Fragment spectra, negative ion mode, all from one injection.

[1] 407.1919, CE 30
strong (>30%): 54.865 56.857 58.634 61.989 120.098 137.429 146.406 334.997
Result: Tentative composition C18H31O10-. This scan alone may not settle the call. Some main peaks are unassigned, so the spectrum may be mixed. Retention time: 300 s.

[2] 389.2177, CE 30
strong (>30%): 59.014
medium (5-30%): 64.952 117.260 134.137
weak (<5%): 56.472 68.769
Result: Tentative composition C19H33O8-. The spectrum may be mixed. Retention time: 301 s.
Peaks:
59.014: C2H3O2-

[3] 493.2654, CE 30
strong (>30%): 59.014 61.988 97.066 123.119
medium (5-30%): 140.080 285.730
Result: Tentative composition C23H41O11-. This ion alone may not settle the call. The spectrum may be mixed. Retention time: 299 s.
Peaks:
59.014: C2H3O2-
97.066: C6H9O-
123.119: C9H15-

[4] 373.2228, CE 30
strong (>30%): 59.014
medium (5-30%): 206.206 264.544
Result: Composition C19H33O7-; not identified further. This scan alone may not settle the call. The spectrum may be mixed. Retention time: 299 s.
Peaks:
59.014: C2H3O2-

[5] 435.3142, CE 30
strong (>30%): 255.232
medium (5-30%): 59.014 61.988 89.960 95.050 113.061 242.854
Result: Unassigned. The spectrum may be mixed. Retention time: 296 s.

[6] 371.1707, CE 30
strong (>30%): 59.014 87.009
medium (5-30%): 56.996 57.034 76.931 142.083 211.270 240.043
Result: Tentative composition C18H27O8-. The spectrum may be mixed. Retention time: 299 s.
Peaks:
57.034: C3H5O-
59.014: C2H3O2-
87.009: C3H3O3-

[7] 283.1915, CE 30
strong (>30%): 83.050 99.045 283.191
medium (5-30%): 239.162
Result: Tentative composition C16H27O4-. The spectrum may be mixed. Retention time: 301 s.
Peaks:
83.050: C5H7O-
99.045: C5H7O2- (loss of C11H20O2)
283.191: precursor

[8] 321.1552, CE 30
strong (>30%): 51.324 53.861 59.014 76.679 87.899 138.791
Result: Tentative composition C14H25O8-. This scan alone may not settle the call. Some main peaks are unassigned, so the spectrum may be mixed. Retention time: 299 s.

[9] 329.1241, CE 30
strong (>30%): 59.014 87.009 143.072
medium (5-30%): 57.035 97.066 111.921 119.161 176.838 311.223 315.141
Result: Tentative composition C15H21O8-. This scan alone may not settle the call. The spectrum may be mixed. Retention time: 299 s.
Peaks:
57.035: C3H5O-
59.014: C2H3O2-
87.009: C3H3O3-
97.066: C6H9O-
143.072: C7H11O3- (loss of C8H10O5)

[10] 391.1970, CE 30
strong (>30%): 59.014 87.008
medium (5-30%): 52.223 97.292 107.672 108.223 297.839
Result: Tentative composition C18H31O9-. Retention time: 299 s.
Peaks:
59.014: C2H3O2-
87.008: C3H3O3-

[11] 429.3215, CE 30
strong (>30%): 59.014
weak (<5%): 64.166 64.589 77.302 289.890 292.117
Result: Tentative composition C24H45O6-. Retention time: 300 s.
Peaks:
59.014: C2H3O2-

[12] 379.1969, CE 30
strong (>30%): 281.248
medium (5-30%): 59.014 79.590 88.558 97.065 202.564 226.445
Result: Tentative composition C17H31O9-. This scan alone may not settle the call. Some main peaks are unassigned, so the spectrum may be mixed. The spectrum may be mixed. Retention time: 298 s.

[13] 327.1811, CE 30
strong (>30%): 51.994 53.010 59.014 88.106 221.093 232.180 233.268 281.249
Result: Tentative composition C17H27O6-. This scan alone may not settle the call. The spectrum may be mixed. Retention time: 296 s.

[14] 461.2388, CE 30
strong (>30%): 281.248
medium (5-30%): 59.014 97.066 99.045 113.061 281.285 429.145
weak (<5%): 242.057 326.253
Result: Tentative composition C22H37O10-. This ion alone may not settle the call. The spectrum may be mixed. Retention time: 298 s.
Peaks:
59.014: C2H3O2-
97.066: C6H9O-
99.045: C5H7O2-
113.061: C6H9O2-
281.248: C18H33O2- (loss of C4H4O8)

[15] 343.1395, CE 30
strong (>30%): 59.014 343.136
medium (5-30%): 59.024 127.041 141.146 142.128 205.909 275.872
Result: Composition C16H23O8-; not identified further. This scan alone may not settle the call. The spectrum may be mixed. Retention time: 299 s.

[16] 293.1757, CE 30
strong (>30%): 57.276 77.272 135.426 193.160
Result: Composition C17H25O4-; not identified further. This scan alone may not settle the call. Retention time: 299 s.

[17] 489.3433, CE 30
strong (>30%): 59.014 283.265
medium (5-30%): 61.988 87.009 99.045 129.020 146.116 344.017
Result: Formula candidates: C26H49O8- (score 0.81, explains 66%). Under C26H49O8-: fragments: 283.265 C18H35O2-, 129.020 C5H5O4-, 99.045 C5H7O2-, 87.009 C3H3O3-, 59.014 C2H3O2-. Retention time: 297 s.

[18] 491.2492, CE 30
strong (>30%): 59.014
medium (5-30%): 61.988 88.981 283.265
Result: Tentative composition C23H39O11-. This scan alone may not settle the call. The spectrum may be mixed. Retention time: 298 s.
Peaks:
59.014: C2H3O2-

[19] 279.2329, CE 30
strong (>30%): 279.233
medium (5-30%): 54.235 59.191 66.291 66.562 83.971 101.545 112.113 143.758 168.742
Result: Tentative composition C18H31O2-. This scan alone may not settle the call. Retention time: 300 s.

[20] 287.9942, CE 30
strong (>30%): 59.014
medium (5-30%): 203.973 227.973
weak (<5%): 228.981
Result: Formula candidates: C8H8N3O5P2- (score 0.80, explains 92%); C6H11NO8PS- (score 0.12, explains 100%). If right, neutral C8H9N3O5P2, [M-H]-. Under C8H8N3O5P2-: main product ions: 227.973 C6H4N3O3P2-, 203.973 C4H4N3O3P2-, 59.014 C2H3O2-. Precursor loses C2H4O2 to 227.973. Retention time: 300 s.

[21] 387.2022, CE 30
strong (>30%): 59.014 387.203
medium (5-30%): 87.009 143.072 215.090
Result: Tentative composition C19H31O8-. Retention time: 296 s.
Peaks:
59.014: C2H3O2-
87.009: C3H3O3-
143.072: C7H11O3-
387.203: precursor

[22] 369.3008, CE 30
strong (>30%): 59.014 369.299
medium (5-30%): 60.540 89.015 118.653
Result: Composition C22H41O4-; not identified further. This scan alone may not settle the call. The spectrum may be mixed. Retention time: 299 s.

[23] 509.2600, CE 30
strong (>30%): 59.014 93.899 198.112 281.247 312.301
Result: Tentative composition C23H41O12-. This ion alone may not settle the call. Retention time: 296 s.

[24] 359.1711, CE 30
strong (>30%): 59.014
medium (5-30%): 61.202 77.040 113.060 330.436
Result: Composition C17H27O8-; not identified further. Retention time: 298 s.
Peaks:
59.014: C2H3O2-
77.040: C6H5-
113.060: C6H9O2-

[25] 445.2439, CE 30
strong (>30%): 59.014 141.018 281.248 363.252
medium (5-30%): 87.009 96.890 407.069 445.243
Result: Tentative composition C22H37O9-. This scan alone may not settle the call. The spectrum may be mixed. Retention time: 300 s.
Peaks:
59.014: C2H3O2-
87.009: C3H3O3-
281.248: C18H33O2- (loss of C4H4O7)
445.243: precursor

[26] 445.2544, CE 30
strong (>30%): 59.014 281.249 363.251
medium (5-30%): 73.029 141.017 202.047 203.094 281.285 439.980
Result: No confident match or formula. The spectrum may be mixed. Retention time: 298 s.

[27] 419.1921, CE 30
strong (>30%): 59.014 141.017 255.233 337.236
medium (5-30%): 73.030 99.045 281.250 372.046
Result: Tentative composition C19H31O10-. This scan alone may not settle the call. The spectrum may be mixed. Retention time: 296 s.
Peaks:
59.014: C2H3O2-
73.030: C3H5O2-
99.045: C5H7O2-

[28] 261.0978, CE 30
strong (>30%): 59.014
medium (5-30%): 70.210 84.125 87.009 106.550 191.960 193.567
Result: Tentative composition C11H17O7-. The spectrum may be mixed. Retention time: 296 s.
Peaks:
59.014: C2H3O2-
87.009: C3H3O3- (loss of C8H14O4)
Structure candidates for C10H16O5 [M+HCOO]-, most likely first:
Decarestrictine D, CC1CC(O)C=CC(O)C(O)CC(=O)O1 0.22
none of these 0.78

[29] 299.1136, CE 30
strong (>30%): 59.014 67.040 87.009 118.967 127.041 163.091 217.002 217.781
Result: Composition C14H19O7-; not identified further. This scan alone may not settle the call. The spectrum may be mixed. Retention time: 299 s.

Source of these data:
Sample origin: Caenorhabditis elegans
Mass spectrometer: Thermo Orbitrap ID-X Tribrid
Study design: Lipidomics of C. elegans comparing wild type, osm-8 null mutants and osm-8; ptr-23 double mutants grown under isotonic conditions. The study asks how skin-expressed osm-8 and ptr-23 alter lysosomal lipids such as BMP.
Run details: material: whole worms (day 1 adults); genotype: wild type; time: day 1 adult; method: negative mode lipidomics, C18; medium: NGM plates with OP50, 51 mM NaCl
Project: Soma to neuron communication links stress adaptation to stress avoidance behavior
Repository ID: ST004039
